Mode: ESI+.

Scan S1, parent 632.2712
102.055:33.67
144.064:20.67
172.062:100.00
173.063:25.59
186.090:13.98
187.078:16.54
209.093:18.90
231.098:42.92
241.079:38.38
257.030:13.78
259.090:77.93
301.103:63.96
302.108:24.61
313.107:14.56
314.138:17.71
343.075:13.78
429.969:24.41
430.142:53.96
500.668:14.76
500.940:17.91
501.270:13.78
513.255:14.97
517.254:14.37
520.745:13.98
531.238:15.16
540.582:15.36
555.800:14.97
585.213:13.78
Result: Fragments with one fitting formula: 102.055 C4H8NO2+. tR 3.1 min.

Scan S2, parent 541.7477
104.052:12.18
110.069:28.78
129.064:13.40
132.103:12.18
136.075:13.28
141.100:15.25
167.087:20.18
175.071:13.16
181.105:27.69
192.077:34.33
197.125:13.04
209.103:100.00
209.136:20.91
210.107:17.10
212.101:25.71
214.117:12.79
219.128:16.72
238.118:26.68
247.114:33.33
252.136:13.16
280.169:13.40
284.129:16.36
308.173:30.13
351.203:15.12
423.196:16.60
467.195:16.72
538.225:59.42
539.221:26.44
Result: Fragments with one fitting formula: 132.103 C6H14NO2+. tR 3.7 min.

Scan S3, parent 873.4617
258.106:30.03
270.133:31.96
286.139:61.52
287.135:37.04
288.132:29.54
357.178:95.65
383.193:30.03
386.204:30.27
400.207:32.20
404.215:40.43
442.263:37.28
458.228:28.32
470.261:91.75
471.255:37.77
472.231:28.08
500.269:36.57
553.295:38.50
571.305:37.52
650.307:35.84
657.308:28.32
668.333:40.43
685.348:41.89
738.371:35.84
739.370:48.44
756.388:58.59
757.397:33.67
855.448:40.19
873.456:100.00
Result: Neutral losses: H2O to 855.448. tR 3.8 min.

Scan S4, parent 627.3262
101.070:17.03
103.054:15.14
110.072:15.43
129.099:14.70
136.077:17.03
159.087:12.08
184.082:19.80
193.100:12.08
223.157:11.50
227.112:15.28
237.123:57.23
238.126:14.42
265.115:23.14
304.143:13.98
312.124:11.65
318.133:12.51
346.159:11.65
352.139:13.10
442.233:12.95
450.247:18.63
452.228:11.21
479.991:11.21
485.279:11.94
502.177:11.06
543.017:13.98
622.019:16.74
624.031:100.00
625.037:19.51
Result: Fragments with one fitting formula: 103.054 C8H7+, 101.070 C4H9N2O+. tR 3.9 min.

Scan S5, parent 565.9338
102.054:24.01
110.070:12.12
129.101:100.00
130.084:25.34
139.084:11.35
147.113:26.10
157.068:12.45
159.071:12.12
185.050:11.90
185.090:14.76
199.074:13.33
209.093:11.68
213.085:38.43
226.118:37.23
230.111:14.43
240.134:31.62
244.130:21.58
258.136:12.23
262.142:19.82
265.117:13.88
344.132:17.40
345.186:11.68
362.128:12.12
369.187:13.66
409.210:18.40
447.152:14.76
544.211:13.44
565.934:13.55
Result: Fragments with one fitting formula: 102.054 C4H8NO2+. tR 3.9 min.

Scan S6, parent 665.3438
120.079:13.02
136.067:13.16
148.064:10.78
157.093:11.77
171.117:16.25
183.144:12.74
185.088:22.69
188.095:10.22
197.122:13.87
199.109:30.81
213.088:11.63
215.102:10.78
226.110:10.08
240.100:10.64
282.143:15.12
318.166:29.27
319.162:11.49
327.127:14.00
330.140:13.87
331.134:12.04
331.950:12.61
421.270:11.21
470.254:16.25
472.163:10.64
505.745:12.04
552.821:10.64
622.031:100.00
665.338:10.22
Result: Best ion formula, uncertain: C31H49N6O10+. This scan alone may not settle the call. Confidence 0.66. tR 4.0 min.

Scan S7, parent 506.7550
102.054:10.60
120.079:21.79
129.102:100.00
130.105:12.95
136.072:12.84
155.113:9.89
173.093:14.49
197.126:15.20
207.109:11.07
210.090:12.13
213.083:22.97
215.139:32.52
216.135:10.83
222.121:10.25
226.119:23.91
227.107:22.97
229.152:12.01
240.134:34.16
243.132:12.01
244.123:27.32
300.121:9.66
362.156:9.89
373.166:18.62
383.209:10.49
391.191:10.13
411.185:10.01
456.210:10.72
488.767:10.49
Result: Fragments with one fitting formula: 102.054 C4H8NO2+. tR 4.1 min.

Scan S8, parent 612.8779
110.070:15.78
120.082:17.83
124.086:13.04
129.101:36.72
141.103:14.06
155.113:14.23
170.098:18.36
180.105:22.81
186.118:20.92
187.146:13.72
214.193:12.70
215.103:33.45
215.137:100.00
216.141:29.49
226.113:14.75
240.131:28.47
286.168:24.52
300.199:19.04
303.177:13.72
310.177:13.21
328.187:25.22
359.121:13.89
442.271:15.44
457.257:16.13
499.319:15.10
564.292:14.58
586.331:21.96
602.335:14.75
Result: Fragments with one fitting formula: 141.103 C7H13N2O+. tR 4.5 min.

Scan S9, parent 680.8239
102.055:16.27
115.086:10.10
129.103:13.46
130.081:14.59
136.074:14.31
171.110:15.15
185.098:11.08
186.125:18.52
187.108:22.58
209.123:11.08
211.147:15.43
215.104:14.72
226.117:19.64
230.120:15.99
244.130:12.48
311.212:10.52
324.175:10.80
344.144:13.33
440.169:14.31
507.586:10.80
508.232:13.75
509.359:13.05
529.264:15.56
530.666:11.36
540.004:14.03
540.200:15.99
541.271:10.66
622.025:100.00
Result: Fragments with one fitting formula: 129.103 C6H13N2O+, 115.086 C5H11N2O+, 102.055 C4H8NO2+. tR 4.5 min.

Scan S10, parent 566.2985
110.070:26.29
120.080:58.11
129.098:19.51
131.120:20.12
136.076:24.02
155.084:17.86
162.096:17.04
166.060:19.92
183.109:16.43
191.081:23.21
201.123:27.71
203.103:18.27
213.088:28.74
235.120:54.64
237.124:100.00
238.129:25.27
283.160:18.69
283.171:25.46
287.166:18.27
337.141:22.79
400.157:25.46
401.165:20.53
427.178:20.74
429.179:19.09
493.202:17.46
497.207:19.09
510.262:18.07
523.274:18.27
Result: Fragments with one fitting formula: 136.076 C8H10NO+. tR 4.7 min.

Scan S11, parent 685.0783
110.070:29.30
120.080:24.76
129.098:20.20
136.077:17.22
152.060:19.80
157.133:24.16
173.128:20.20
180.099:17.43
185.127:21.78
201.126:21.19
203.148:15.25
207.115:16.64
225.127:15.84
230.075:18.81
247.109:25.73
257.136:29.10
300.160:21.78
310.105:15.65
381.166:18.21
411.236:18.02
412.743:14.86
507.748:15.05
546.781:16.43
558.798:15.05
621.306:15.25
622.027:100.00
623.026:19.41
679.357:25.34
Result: Fragments with one fitting formula: 136.077 C8H10NO+, 120.080 C8H10N+. tR 4.7 min.

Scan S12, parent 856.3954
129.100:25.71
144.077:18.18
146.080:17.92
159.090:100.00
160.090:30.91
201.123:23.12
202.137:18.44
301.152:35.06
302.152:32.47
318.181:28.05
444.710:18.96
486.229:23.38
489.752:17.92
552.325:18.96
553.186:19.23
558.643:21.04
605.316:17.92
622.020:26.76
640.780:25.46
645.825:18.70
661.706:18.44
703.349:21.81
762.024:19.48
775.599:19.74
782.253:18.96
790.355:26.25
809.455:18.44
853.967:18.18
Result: Fragments with one fitting formula: 146.080 C6H12NO3+. tR 5.0 min.

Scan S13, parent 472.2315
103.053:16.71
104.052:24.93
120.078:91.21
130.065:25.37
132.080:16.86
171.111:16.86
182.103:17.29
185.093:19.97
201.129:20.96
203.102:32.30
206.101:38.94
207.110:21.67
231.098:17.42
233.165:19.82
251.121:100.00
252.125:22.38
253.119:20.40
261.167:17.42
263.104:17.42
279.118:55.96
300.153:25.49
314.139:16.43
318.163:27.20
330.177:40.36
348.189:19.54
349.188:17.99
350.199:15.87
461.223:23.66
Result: Fragments with one fitting formula: 130.065 C9H8N+. tR 5.2 min.

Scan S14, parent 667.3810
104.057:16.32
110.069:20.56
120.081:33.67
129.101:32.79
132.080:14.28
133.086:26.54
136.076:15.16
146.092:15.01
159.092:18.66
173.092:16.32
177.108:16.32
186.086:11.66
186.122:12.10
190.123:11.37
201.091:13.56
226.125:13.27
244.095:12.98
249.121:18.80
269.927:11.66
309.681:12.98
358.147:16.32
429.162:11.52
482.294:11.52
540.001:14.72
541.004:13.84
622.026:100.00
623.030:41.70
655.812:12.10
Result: Fragments with one fitting formula: 136.076 C8H10NO+, 132.080 C9H10N+, 120.081 C8H10N+. tR 5.6 min.

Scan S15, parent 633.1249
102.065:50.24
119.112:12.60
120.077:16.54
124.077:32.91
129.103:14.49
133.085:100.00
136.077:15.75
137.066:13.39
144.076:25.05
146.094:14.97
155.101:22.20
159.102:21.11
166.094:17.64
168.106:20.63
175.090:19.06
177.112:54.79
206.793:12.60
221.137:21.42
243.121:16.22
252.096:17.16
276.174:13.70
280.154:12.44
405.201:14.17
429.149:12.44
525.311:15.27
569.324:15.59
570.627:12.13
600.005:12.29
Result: Fragments with one fitting formula: 136.077 C8H10NO+, 129.103 C6H13N2O+. tR 5.9 min.

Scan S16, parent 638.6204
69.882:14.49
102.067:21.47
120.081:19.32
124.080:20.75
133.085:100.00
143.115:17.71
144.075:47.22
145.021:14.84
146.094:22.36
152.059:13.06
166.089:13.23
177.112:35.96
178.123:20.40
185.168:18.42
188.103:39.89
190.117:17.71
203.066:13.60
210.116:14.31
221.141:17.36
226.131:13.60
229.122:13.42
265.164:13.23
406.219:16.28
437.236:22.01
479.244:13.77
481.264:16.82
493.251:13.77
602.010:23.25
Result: Fragments with one fitting formula: 144.075 C5H10N3O2+, 120.081 C8H10N+. tR 5.9 min.

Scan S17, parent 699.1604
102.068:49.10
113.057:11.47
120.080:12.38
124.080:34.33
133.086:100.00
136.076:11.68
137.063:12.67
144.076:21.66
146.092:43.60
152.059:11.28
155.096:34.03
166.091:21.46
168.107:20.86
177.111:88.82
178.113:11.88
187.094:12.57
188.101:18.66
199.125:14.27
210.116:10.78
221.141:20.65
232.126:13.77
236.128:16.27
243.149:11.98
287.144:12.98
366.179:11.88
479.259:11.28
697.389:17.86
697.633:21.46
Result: Fragments with one fitting formula: 144.076 C5H10N3O2+, 120.080 C8H10N+. tR 6.0 min.

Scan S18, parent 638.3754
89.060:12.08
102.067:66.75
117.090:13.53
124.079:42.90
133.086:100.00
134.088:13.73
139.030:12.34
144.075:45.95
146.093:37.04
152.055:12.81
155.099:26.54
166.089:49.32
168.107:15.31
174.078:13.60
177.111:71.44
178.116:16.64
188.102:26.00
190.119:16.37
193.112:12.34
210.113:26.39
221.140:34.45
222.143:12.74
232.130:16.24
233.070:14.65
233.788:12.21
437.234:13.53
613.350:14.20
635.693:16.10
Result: Fragments with one fitting formula: 144.075 C5H10N3O2+, 89.060 C4H9O2+. tR 6.4 min.

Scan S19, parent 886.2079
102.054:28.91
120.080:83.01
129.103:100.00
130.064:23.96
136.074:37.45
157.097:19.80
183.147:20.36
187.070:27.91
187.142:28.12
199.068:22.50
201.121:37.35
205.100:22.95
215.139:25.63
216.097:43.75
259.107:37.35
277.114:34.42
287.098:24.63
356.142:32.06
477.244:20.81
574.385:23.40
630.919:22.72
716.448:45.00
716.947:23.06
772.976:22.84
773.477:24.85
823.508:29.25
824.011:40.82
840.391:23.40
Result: Fragments with one fitting formula: 129.103 C6H13N2O+, 102.054 C4H8NO2+. tR 6.7 min.

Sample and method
Species: Homo sapiens
MS platform: maXis
Material: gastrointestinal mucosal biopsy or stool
Method: aqueous extract, maXis
Project: Human dataset
MassIVE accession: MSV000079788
